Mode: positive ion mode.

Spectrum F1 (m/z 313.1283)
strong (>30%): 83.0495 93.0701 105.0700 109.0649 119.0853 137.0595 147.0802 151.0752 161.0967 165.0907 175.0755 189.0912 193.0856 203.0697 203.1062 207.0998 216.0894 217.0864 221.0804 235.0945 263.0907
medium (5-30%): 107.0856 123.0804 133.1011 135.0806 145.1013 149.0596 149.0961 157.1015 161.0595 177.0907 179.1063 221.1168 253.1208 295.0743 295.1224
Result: Ion C15H21O7+, likely [M+H]+ of C15H20O7; structure open. Retention 4.2 min.
Annotated peaks: 217.0864 C13H13O3+ (loss of C2H8O4); 193.0856 C11H13O3+; 189.0912 C12H13O2+; 179.1063 C11H15O2+; 177.0907 C11H13O2+; 175.0755 C11H11O2+; 165.0907 C10H13O2+; 161.0967 C11H13O+; 161.0595 C10H9O2+; 157.1015 C12H13+; 151.0752 C9H11O2+; 149.0961 C10H13O+; 149.0596 C9H9O2+; 147.0802 C10H11O+; 145.1013 C11H13+; 137.0595 C8H9O2+; 135.0806 C9H11O+; 133.1011 C10H13+; 123.0804 C8H11O+; 119.0853 C9H11+; 109.0649 C7H9O+; 107.0856 C8H11+; 105.0700 C8H9+; 93.0701 C7H9+; 83.0495 C5H7O+

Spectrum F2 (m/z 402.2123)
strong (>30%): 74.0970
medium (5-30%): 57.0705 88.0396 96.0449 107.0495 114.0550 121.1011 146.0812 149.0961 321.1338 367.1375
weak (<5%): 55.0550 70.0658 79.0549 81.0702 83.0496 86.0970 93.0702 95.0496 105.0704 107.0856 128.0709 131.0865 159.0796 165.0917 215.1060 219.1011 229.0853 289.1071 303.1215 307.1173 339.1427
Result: Ion C19H32NO8+, likely [M+H]+ of C19H31NO8; structure open. Retention 4.2 min.
Annotated peaks: 321.1338 C17H21O6+ (loss of C2H11NO2); 149.0961 C10H13O+; 146.0812 C6H12NO3+; 128.0709 C6H10NO2+; 121.1011 C9H13+; 114.0550 C5H8NO2+; 107.0495 C7H7O+; 96.0449 C5H6NO+; 95.0496 C6H7O+; 93.0702 C7H9+; 88.0396 C3H6NO2+; 79.0549 C6H7+; 74.0970 C4H12N+; 57.0705 C4H9+; 55.0550 C4H7+

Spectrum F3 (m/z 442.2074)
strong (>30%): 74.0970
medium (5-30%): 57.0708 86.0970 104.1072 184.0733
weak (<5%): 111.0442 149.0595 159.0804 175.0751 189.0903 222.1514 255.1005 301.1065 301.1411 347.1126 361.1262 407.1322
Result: Fragments with one fitting formula: 104.1072 C5H14NO+, 86.0970 C5H12N+, 74.0970 C4H12N+. Formula: undetermined. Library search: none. Retention 4.4 min.

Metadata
Source given for the study: environmental samples
Acquired on: Q Exactive HF
Preparation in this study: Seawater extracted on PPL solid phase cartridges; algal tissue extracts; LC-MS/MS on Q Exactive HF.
Water position: Mid_water
Material: seawater dissolved organic matter
Extract: PPL solid phase extraction
Setting: kelp forest site 2
Study: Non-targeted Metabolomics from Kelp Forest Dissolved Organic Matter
